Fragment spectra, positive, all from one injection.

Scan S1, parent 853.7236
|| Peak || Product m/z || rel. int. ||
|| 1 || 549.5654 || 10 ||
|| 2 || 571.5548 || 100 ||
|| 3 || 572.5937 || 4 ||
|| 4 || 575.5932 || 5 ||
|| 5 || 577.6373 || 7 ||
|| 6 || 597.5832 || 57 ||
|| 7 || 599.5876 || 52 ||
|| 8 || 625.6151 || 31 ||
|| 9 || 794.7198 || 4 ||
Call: The ion is C53H98NaO6+. A better scan would help confirm this. Eluted at 4229 s.

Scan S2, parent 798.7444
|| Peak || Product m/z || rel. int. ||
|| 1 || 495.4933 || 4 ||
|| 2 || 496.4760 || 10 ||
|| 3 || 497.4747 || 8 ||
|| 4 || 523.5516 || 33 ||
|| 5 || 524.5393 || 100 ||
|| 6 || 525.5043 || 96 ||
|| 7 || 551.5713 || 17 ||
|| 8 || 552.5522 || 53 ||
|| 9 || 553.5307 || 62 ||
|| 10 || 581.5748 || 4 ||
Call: Ion formula probably C49H98NO6+. The selected precursor is its M+2 isotope peak. Eluted at 4227 s.

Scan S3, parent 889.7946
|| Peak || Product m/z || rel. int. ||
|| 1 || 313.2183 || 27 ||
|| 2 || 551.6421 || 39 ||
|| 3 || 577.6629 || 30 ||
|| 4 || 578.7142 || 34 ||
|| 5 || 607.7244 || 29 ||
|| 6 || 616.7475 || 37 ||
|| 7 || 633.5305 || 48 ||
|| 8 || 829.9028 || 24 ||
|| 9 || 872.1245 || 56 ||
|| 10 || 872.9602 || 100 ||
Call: Ion formula probably C55H105N2O6+. This ion alone may not settle the call. Eluted at 4228 s.

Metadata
Sample origin: Homo sapiens
Mass spectrometer: LTQ Orbitrap Velos
Preparation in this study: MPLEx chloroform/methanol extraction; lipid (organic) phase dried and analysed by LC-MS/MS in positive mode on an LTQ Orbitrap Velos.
Method: lipidomics, positive mode
Treatment: MERS-CoV delta35 mutant infection
Time: 0 hours
Material: Calu-3 2B4 cells
Study: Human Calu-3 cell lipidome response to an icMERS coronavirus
